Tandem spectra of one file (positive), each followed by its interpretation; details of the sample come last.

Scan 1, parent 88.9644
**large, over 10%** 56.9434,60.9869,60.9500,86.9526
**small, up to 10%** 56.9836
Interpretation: Reads as inorganic or metal-containing ion. Confidence 0.80. RT 13.7 min.

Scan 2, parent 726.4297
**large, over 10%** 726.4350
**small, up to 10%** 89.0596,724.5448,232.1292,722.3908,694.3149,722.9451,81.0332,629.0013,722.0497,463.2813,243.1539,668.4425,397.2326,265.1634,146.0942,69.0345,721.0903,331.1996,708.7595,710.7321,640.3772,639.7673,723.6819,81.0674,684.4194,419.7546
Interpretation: Mass differences fit C2H2O to 684.4194. RT 13.0 min.

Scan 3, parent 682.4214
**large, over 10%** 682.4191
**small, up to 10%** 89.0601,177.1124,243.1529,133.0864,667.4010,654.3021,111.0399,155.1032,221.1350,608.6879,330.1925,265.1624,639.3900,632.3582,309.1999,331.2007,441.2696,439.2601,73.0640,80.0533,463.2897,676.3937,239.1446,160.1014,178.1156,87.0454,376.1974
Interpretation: No confident match or formula. RT 13.0 min.

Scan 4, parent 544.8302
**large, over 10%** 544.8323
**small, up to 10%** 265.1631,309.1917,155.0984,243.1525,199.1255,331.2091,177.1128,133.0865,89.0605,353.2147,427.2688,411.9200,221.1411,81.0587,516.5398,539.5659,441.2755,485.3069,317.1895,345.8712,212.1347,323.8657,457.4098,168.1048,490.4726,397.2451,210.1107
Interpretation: Unknown. RT 13.0 min.

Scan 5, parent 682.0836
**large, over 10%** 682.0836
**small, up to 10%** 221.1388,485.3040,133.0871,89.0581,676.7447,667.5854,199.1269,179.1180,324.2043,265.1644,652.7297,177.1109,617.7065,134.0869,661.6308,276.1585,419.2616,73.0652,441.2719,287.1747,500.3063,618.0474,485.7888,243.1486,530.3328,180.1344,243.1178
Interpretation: Not annotated. RT 13.0 min.

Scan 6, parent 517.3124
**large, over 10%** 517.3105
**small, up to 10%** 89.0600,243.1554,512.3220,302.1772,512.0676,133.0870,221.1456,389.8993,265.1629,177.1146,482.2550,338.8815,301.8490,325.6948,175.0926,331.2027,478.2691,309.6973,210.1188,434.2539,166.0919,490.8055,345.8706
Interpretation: No confident match or formula. RT 12.9 min.

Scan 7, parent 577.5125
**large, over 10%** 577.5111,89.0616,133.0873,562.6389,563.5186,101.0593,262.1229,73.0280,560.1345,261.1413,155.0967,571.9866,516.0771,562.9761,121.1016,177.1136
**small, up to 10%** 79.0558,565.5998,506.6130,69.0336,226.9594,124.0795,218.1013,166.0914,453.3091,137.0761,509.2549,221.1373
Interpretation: Unknown. RT 13.8 min.

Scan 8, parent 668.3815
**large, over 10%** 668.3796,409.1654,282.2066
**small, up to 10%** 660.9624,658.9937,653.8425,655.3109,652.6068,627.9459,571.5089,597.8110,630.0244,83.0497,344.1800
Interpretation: Tentative formulas, best first: C31H59NO12P+, score 0.20. RT 13.3 min.

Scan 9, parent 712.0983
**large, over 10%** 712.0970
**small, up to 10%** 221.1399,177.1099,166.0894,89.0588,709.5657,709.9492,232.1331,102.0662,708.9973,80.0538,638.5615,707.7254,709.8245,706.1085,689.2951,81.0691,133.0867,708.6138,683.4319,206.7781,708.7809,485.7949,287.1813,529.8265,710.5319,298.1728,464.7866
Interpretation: No annotation. RT 13.0 min.

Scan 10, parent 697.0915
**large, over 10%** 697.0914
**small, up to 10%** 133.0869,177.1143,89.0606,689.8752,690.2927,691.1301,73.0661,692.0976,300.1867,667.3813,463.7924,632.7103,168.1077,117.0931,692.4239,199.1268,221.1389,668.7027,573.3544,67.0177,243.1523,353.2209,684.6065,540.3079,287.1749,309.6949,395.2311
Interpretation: No annotation. RT 13.0 min.

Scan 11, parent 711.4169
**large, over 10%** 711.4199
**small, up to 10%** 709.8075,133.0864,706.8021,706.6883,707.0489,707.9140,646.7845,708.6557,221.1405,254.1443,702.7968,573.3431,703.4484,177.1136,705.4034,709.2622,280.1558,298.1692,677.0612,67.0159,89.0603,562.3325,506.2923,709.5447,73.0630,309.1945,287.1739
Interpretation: No confident match or formula. RT 13.0 min.

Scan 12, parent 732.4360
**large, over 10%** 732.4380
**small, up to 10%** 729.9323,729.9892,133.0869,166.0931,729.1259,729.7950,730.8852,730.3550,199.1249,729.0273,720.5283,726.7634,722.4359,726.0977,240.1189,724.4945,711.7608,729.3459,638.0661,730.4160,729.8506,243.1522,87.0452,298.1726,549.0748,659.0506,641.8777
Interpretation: No annotation. RT 13.1 min.

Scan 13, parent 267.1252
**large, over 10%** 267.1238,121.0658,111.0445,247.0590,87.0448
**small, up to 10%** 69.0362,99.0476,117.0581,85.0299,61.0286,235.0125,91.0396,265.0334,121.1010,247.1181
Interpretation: The ion is C14H19O5+. A better scan would help confirm this. Confidence 0.92. RT 13.4 min.
Ranked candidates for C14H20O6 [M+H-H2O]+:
- Cc1ccc(C2OC(CO)C(O)C(C(O)CO)O2)cc1 (0.05)
- Cc1ccc(C2OCC(O)C(C(O)C(O)CO)O2)cc1 (0.05)
- not listed (0.90)
Peaks:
- 61.0286: C2H5O2+
- 87.0448: C4H7O2+ (loss of C10H12O3)
- 91.0396: C3H7O3+ (loss of C11H12O2)
- 111.0445: C6H7O2+ (loss of C8H12O3)
- 121.0658: C8H9O+ (loss of C6H10O4)
- 267.1238: C14H19O5+ precursor

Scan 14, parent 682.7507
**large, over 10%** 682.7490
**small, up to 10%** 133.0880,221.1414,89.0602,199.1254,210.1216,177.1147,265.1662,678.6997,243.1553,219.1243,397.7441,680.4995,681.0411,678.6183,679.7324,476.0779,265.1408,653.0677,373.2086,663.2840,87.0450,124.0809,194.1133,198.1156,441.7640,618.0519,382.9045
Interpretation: Not annotated. RT 12.9 min.

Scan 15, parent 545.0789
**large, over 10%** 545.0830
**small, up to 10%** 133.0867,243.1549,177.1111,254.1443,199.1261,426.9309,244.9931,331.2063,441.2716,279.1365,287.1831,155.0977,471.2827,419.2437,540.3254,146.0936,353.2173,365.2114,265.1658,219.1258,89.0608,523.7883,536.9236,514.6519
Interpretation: Unassigned. RT 13.0 min.

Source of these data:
Organism or sample type: Mus musculus
Acquired on: 6545 Q-TOF LC/MS
Health: ARDS (acute respiratory distress syndrome)
Latitude and longitude as deposited: 40.00 N, 83.02 W
Material: bronchoalveolar lavage fluid
Treatment: IL-10 engineered extracellular vesicles
Extract: chloroform-methanol-water (1:3:1)
Project: Untargeted metabolomics of mice BALF (treatment of ARDS with EVs)
Keywords: BALF, Mouse, ARDS, Lung inflammation, Extracellular vesicles
